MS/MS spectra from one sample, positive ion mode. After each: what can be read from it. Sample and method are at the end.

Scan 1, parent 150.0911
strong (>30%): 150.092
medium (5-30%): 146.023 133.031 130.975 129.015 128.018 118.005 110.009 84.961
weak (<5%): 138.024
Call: Ion formula probably C9H12NO+. RT = 0.3 min

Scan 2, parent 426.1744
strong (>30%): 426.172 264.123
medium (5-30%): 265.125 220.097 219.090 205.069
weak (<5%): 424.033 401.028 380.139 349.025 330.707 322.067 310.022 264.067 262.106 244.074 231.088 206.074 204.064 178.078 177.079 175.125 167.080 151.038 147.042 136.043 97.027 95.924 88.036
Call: C20H28NO9+; most likely C20H27NO9 as [M+H]+. No structure assigned. RT = 1.4 min.
Assigned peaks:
- 204.064: C11H10NO3+
- 205.069: C8H13O6+
- 220.097: C12H14NO3+
- 264.123: C14H18NO4+
- 426.172: C20H28NO9+ (precursor)

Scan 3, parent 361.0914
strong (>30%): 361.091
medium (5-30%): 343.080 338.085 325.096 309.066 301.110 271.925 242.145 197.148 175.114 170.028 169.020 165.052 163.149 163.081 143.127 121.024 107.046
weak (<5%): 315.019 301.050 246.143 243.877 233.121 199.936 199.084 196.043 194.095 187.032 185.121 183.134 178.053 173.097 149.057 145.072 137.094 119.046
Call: Ion formula probably C16H18NaO8+. A better scan would help confirm this. RT = 1.5 min

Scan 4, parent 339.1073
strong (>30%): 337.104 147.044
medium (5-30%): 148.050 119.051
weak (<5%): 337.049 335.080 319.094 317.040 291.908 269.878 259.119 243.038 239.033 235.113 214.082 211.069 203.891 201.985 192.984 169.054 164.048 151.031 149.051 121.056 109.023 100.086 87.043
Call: [M+H]+ of C16H18O8; a weak lead is 4-P-Coumaroylquinic acid, O=C(C=Cc1ccc(O)cc1)OC1C(O)CC(O)(C(=O)O)CC1O or something close to it. RT = 1.5 min.
Candidates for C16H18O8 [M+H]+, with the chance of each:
- O=C(C=Cc1ccc(O)cc1)OC1CC(O)(C(=O)O)CC(O)C1O 26%
- 4-P-Coumaroylquinic acid, O=C(C=Cc1ccc(O)cc1)OC1C(O)CC(O)(C(=O)O)CC1O 15%
- O=C(C=Cc1ccc(O)cc1)OC1(C(=O)O)CC(O)C(O)C(O)C1 5%
- O=C(C=Cc1ccc(O)cc1)OC(=O)C1(O)CC(O)C(O)C(O)C1 4%
- something else 50%
Assigned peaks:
- 147.044: C9H7O2+

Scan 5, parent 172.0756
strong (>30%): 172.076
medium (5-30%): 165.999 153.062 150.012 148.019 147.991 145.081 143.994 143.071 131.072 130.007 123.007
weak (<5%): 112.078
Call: The ion is C11H10NO+. Possibly formed in the source. RT = 1.9 min

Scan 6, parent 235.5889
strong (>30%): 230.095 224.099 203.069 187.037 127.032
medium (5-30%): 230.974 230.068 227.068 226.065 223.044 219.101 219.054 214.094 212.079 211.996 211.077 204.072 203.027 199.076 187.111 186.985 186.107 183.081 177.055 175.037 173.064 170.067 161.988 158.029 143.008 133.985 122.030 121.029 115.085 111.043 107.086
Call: No confident match or formula. RT = 2.2 min

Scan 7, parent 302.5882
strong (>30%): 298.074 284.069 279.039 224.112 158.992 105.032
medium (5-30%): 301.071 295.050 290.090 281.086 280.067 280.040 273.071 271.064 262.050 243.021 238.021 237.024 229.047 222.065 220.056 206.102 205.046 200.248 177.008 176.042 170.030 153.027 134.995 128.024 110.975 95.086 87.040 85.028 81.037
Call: Low-mass fragments fit 95.086 C7H11+, 85.028 C4H5O2+. RT = 2.4 min

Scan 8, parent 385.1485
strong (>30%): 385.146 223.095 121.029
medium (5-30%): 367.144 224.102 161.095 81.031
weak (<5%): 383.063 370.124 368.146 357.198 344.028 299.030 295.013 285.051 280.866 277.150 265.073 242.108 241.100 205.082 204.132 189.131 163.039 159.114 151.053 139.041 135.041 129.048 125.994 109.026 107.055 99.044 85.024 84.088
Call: C18H25O9+; most likely C18H24O9 as [M+H]+. No structure assigned. A better scan would help confirm this. RT = 2.5 min.
Assigned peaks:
- 121.029: C7H5O2+
- 161.095: C11H13O+
- 223.095: C12H15O4+
- 385.146: C18H25O9+ (precursor)

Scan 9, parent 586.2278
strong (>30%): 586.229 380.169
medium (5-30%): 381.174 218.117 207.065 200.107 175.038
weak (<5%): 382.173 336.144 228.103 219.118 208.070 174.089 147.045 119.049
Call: Candidate ion formulas, none certain: C30H36NO11+, score 0.42. RT = 2.6 min

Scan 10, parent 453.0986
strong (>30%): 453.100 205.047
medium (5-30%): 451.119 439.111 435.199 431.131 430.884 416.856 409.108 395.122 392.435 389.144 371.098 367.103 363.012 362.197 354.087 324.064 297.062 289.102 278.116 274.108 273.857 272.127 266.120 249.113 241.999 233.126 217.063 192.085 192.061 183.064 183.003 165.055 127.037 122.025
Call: The ion is C18H22NaO12+. This ion alone may not settle the call. RT = 2.9 min

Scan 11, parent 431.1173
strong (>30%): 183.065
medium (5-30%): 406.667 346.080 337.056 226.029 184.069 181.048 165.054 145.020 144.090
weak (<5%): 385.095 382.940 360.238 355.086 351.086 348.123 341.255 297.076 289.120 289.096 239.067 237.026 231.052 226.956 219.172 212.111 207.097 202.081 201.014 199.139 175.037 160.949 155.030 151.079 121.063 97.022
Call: C18H23O12+; most likely C18H22O12 as [M+H]+. No structure assigned. A better scan would help confirm this. RT = 2.9 min.
Assigned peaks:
- 165.054: C9H9O3+
- 181.048: C9H9O4+
- 183.065: C9H11O4+
- 337.056: C15H13O9+ (loss of C3H10O3)

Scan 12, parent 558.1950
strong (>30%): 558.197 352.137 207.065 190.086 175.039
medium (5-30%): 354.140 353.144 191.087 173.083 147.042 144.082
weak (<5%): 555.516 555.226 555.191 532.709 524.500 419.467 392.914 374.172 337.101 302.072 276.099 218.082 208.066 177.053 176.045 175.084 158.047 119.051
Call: Ion formula probably C28H32NO11+. RT = 3.0 min.
Assigned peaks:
- 144.082: C10H10N+
- 147.042: C9H7O2+
- 175.039: C10H7O3+
- 190.086: C11H12NO2+
- 207.065: C11H11O4+
- 352.137: C17H22NO7+
- 353.144: C14H25O10+
- 558.197: C28H32NO11+ (precursor)

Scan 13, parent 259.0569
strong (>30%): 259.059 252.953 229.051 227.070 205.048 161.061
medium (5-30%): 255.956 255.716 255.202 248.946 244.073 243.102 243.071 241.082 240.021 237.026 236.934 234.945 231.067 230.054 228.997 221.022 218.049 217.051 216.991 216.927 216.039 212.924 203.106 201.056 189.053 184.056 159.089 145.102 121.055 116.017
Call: The ion is C12H12NaO5+. This ion alone may not settle the call. RT = 3.3 min

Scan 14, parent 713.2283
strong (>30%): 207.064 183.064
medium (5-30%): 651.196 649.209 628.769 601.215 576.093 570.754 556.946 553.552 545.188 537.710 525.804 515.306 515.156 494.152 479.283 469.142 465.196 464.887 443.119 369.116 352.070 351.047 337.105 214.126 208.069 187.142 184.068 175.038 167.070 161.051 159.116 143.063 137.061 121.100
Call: Ion formula probably C32H41O18+. RT = 3.3 min.
Assigned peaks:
- 137.061: C8H9O2+
- 159.116: C12H15+
- 167.070: C9H11O3+
- 175.038: C10H7O3+
- 183.064: C9H11O4+
- 207.064: C11H11O4+
- 337.105: C20H17O5+
- 351.047: C19H11O7+
- 369.116: C17H21O9+
- 443.119: C19H23O12+
- 465.196: C20H33O12+
- 469.142: C14H29O17+
- 545.188: C24H33O14+
- 601.215: C27H37O15+
- 649.209: C31H37O15+ (loss of CH2O2 + H2O)
- 651.196: C30H35O16+ (loss of C2H6O2)

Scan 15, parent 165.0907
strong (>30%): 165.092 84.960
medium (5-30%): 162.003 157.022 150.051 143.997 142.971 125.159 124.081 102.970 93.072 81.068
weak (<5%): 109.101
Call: Ion formula probably C10H13O2+. The call may need more than this one scan. RT = 3.5 min

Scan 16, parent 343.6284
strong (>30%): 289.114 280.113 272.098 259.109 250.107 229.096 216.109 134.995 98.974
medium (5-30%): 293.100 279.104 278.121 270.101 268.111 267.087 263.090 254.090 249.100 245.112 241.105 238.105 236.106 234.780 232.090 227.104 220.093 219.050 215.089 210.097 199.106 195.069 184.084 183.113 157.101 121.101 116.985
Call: Low-mass fragments fit 121.101 C9H13+. RT = 3.7 min

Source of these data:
Sample origin: Citrus sinensis
Instrument: maXis 4G
Preparation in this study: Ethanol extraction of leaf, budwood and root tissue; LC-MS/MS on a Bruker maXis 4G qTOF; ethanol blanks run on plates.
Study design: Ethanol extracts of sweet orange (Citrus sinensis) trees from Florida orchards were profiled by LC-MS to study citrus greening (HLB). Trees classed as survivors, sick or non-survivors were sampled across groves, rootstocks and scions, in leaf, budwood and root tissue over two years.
Sample metadata: health: Survivor; disease rating: 2; extract: ethanol; strain: Hamlin scion; setting: orchard grove; material: Roots; genotype: rootstock Swingle
Study: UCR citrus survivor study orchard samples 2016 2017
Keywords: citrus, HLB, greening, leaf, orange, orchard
